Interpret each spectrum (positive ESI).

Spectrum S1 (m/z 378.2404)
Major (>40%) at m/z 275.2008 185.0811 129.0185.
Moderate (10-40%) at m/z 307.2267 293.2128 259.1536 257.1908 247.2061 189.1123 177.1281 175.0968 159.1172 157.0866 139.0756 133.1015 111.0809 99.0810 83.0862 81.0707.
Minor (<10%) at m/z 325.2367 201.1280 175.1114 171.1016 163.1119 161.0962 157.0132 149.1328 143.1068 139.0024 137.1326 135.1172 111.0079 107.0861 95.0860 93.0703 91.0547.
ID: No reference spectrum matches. Formula candidates: C18H37NO5P+ 0.49. Low-mass fragments fit 159.1172 C12H15+, 157.0866 C8H13O3+, 149.1328 C11H17+, 137.1326 C10H17+, 135.1172 C10H15+, 133.1015 C10H13+, 111.0809 C7H11O+, 111.0079 C5H3O3+, 99.0810 C6H11O+, 95.0860 C7H11+, 93.0703 C7H9+, 83.0862 C6H11+, 81.0707 C6H9+. It comes off at 6.8 min.

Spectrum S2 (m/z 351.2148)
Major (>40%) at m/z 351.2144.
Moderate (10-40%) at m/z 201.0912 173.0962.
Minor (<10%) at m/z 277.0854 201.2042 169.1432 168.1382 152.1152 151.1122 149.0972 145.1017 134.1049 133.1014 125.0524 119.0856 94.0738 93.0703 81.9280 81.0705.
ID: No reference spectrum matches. Formula: undetermined. Low-mass fragments fit 151.1122 C10H15O+, 145.1017 C11H13+, 133.1014 C10H13+, 119.0856 C9H11+, 93.0703 C7H9+. It comes off at 6.8 min.

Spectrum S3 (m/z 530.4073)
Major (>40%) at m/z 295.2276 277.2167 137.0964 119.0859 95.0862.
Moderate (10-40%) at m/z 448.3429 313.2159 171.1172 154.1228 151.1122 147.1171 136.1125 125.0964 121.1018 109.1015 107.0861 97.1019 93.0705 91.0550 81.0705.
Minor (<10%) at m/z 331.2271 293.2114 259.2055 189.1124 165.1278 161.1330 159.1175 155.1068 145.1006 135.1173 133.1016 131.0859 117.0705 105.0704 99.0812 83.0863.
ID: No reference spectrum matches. Formula candidates: C29H56NO7+ 0.16. Low-mass fragments fit 171.1172 C13H15+, 161.1330 C12H17+, 159.1175 C12H15+, 151.1122 C10H15O+, 147.1171 C11H15+, 137.0964 C9H13O+, 136.1125 C9H14N+, 135.1173 C10H15+, 133.1016 C10H13+, 131.0859 C10H11+, 125.0964 C8H13O+, 121.1018 C9H13+, 119.0859 C9H11+, 117.0705 C9H9+, 109.1015 C8H13+, 107.0861 C8H11+, 105.0704 C8H9+, 99.0812 C6H11O+, 97.1019 C7H13+, 95.0862 C7H11+, 93.0705 C7H9+, 91.0550 C7H7+, 83.0863 C6H11+, 81.0705 C6H9+. It comes off at 6.9 min.

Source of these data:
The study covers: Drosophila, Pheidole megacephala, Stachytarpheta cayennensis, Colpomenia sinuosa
Mass spectrometer: Q Exactive
Latitude and longitude as deposited: 21.64 N, 158.07 W
Extract: methanol (100%)
Material: seawater dissolved organic matter
Method: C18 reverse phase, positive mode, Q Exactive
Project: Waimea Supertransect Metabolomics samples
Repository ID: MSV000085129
